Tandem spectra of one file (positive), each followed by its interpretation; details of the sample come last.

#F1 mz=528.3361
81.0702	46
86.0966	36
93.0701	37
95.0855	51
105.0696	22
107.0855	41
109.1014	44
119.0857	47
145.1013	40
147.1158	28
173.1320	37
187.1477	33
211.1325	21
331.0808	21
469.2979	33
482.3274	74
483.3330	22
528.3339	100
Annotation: Best ion formula, uncertain: C28H50NO6S+. A better scan would help confirm this. Estimated probability 0.71. Elutes at 248 s.
Peak assignments: 528.3339 C28H50NO6S+ precursor; 482.3274 C27H48NO4S+ (loss of CH2O2); 469.2979 C26H45O5S+ (loss of C2H5NO); 211.1325 C12H19O3+; 187.1477 C14H19+; 173.1320 C13H17+; 147.1158 C11H15+; 145.1013 C11H13+; 119.0857 C9H11+; 109.1014 C8H13+; 107.0855 C8H11+; 105.0696 C8H9+; 95.0855 C7H11+; 93.0701 C7H9+; 86.0966 C5H12N+; 81.0702 C6H9+

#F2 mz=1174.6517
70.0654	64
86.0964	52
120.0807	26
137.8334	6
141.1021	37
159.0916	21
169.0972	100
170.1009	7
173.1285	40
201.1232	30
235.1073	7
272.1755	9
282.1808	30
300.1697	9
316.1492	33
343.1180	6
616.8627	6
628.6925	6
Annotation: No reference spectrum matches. Formula: undetermined. Small ions: 159.0916 C10H11N2+, 120.0807 C8H10N+, 86.0964 C5H12N+, 70.0654 C4H8N+. Often a marker: 159.0916 (tryptophan immonium), 120.0807 (phenylalanine immonium), 86.0964 (leucine or isoleucine immonium); isomers are possible. Elutes at 249 s.

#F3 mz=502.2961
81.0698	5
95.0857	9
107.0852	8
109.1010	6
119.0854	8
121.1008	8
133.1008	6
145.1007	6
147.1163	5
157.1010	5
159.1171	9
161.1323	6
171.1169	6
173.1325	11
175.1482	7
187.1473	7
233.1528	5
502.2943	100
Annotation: C27H45NNaO4S+; most likely C27H45NO4S as [M+Na]+. No structure assigned. Likely class: Steroids and steroid derivatives. Another ion of the same compound would help confirm this. Estimated probability 0.86. Elutes at 251 s.
Peak assignments: 502.2943 C27H45NNaO4S+ precursor; 233.1528 C15H21O2+; 187.1473 C14H19+; 175.1482 C13H19+; 173.1325 C13H17+; 171.1169 C13H15+; 161.1323 C12H17+; 159.1171 C12H15+; 157.1010 C12H13+; 147.1163 C11H15+; 145.1007 C11H13+; 133.1008 C10H13+; 121.1008 C9H13+; 119.0854 C9H11+; 109.1010 C8H13+; 107.0852 C8H11+; 95.0857 C7H11+; 81.0698 C6H9+

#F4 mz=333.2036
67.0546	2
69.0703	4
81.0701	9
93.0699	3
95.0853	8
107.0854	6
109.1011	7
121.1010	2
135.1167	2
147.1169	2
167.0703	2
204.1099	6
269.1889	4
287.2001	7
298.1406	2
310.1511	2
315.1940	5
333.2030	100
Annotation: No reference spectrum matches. Formula: undetermined. Neutral losses: H2O to 315.1940, CH2O2 + H2O to 269.1889. Small ions: 147.1169 C11H15+, 135.1167 C10H15+, 121.1010 C9H13+, 109.1011 C8H13+, 107.0854 C8H11+, 95.0853 C7H11+, 93.0699 C7H9+, 81.0701 C6H9+, 69.0703 C5H9+, 67.0546 C5H7+. Elutes at 252 s.

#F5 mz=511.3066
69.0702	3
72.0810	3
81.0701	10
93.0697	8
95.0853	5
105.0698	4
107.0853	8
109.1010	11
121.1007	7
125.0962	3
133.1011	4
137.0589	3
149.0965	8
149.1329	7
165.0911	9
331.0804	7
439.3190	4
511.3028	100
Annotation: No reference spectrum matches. Formula: undetermined. Small ions: 149.1329 C11H17+, 149.0965 C10H13O+, 133.1011 C10H13+, 125.0962 C8H13O+, 121.1007 C9H13+, 109.1010 C8H13+, 107.0853 C8H11+, 105.0698 C8H9+, 95.0853 C7H11+, 93.0697 C7H9+, 81.0701 C6H9+, 72.0810 C4H10N+, 69.0702 C5H9+. Elutes at 252 s.

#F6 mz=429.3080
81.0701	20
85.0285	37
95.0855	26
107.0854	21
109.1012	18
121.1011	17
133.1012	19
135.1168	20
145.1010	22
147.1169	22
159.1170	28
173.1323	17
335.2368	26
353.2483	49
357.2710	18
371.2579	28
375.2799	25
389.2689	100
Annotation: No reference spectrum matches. Formula: undetermined. Small ions: 173.1323 C13H17+, 159.1170 C12H15+, 147.1169 C11H15+, 145.1010 C11H13+, 135.1168 C10H15+, 133.1012 C10H13+, 121.1011 C9H13+, 109.1012 C8H13+, 107.0854 C8H11+, 95.0855 C7H11+, 85.0285 C4H5O2+, 81.0701 C6H9+. Elutes at 254 s.

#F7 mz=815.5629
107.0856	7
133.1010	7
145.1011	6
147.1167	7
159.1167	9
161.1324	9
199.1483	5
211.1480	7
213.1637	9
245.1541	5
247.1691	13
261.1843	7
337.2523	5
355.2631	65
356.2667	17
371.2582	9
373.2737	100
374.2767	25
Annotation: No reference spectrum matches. Formula: undetermined. Small ions: 161.1324 C12H17+, 159.1167 C12H15+, 147.1167 C11H15+, 145.1011 C11H13+, 133.1010 C10H13+, 107.0856 C8H11+. Elutes at 255 s.

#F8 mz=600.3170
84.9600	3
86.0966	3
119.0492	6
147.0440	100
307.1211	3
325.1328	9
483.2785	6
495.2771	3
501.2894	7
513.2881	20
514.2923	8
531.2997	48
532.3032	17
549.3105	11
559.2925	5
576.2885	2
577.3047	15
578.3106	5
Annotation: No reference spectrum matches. Formula candidates: C33H46NO9+ 0.45; C28H51NNaO9S+ 0.13. Elutes at 260 s.

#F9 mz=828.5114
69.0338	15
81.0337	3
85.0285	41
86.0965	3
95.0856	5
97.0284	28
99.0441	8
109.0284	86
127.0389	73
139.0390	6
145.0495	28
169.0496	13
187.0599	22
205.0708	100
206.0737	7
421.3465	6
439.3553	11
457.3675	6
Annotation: C43H74NO14+; most likely C43H70O14 as [M+NH4]+. No structure assigned. Estimated probability 0.88. Elutes at 263 s.
Peak assignments: 457.3675 C30H49O3+; 439.3553 C30H47O2+; 421.3465 C30H45O+; 205.0708 C8H13O6+; 187.0599 C8H11O5+; 169.0496 C8H9O4+; 145.0495 C6H9O4+; 139.0390 C7H7O3+; 127.0389 C6H7O3+; 109.0284 C6H5O2+; 99.0441 C5H7O2+; 97.0284 C5H5O2+; 95.0856 C7H11+; 85.0285 C4H5O2+; 69.0338 C4H5O+

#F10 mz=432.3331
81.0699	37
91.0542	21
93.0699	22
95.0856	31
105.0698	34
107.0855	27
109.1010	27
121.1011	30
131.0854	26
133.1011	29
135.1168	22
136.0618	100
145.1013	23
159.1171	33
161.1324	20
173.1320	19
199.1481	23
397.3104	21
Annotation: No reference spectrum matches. Formula: undetermined. Small ions: 173.1320 C13H17+, 161.1324 C12H17+, 159.1171 C12H15+, 145.1013 C11H13+, 135.1168 C10H15+, 133.1011 C10H13+, 131.0854 C10H11+, 121.1011 C9H13+, 109.1010 C8H13+, 107.0855 C8H11+, 105.0698 C8H9+, 95.0856 C7H11+, 93.0699 C7H9+, 91.0542 C7H7+, 81.0699 C6H9+. Often a marker: 91.0542 (benzyl or tropylium); isomers are possible. Elutes at 266 s.

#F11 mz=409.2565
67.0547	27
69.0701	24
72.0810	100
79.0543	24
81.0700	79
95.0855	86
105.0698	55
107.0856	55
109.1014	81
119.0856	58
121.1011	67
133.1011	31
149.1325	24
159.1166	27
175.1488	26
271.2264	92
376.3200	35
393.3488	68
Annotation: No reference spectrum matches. Formula: undetermined. Small ions: 159.1166 C12H15+, 149.1325 C11H17+, 133.1011 C10H13+, 121.1011 C9H13+, 119.0856 C9H11+, 109.1014 C8H13+, 107.0856 C8H11+, 105.0698 C8H9+, 95.0855 C7H11+, 81.0700 C6H9+, 79.0543 C6H7+, 72.0810 C4H10N+, 69.0701 C5H9+, 67.0547 C5H7+. Elutes at 268 s.

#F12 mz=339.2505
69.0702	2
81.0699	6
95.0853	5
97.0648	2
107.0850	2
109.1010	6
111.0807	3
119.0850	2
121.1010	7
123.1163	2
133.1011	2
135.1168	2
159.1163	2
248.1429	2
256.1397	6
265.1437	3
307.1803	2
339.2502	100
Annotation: Tentatively 9,10-Dihydroxystearic acid, CCCCCCCCC(O)C(O)CCCCCCCC(=O)O or a related isomer (C18H36O4, [M+Na]+). Likely class: Fatty Acyls. Estimated probability 0.56. Elutes at 269 s.
Peak assignments: 339.2502 C18H36NaO4+ precursor; 159.1163 C12H15+; 135.1168 C10H15+; 133.1011 C10H13+; 123.1163 C9H15+; 121.1010 C9H13+; 119.0850 C9H11+; 111.0807 C7H11O+; 109.1010 C8H13+; 107.0850 C8H11+; 97.0648 C6H9O+; 95.0853 C7H11+; 81.0699 C6H9+; 69.0702 C5H9+
Ranked candidates for C18H36O4 [M+Na]+: 0.26 9,10-Dihydroxystearic acid, CCCCCCCCC(O)C(O)CCCCCCCC(=O)O; 0.74 other

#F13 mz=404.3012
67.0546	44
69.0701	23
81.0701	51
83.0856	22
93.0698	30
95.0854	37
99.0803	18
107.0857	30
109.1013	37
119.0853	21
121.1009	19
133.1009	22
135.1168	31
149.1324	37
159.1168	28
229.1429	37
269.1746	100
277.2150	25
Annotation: C21H42NO6+; most likely C21H38O6 as [M+NH4]+. No structure assigned. Estimated probability 0.95. Elutes at 271 s.
Peak assignments: 277.2150 C18H29O2+; 229.1429 C12H21O4+; 159.1168 C12H15+; 149.1324 C11H17+; 135.1168 C10H15+; 133.1009 C10H13+; 121.1009 C9H13+; 119.0853 C9H11+; 109.1013 C8H13+; 107.0857 C8H11+; 99.0803 C6H11O+; 95.0854 C7H11+; 93.0698 C7H9+; 83.0856 C6H11+; 81.0701 C6H9+; 69.0701 C5H9+; 67.0546 C5H7+

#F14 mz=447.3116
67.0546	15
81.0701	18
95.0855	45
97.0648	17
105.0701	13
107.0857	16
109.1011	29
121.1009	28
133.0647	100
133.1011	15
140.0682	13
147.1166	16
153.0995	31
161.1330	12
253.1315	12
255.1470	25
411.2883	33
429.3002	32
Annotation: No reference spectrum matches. Formula: undetermined. Neutral losses: H2O to 429.3002. Small ions: 161.1330 C12H17+, 147.1166 C11H15+, 133.1011 C10H13+, 121.1009 C9H13+, 109.1011 C8H13+, 107.0857 C8H11+, 105.0701 C8H9+, 95.0855 C7H11+, 81.0701 C6H9+, 67.0546 C5H7+. Elutes at 273 s.

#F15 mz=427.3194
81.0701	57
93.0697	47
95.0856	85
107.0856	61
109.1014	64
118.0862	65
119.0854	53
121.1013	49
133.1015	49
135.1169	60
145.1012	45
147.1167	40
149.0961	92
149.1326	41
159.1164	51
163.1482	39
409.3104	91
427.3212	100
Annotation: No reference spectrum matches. Formula: undetermined. Neutral losses: H2O to 409.3104. Small ions: 163.1482 C12H19+, 159.1164 C12H15+, 149.1326 C11H17+, 147.1167 C11H15+, 145.1012 C11H13+, 135.1169 C10H15+, 133.1015 C10H13+, 121.1013 C9H13+, 119.0854 C9H11+, 118.0862 C5H12NO2+, 109.1014 C8H13+, 107.0856 C8H11+, 95.0856 C7H11+, 93.0697 C7H9+, 81.0701 C6H9+. Elutes at 273 s.

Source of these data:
Sample origin: Mus musculus
Mass spectrometer: Q Exactive
Preparation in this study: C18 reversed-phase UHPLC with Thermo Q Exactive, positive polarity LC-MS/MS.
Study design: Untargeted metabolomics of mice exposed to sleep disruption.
Strain: C57BL/6N
Method: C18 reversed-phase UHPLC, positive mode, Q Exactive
Treatment: sleep disruption (group not specified)
Data set: ONR MouseStudy
Tags: Sleep disruption
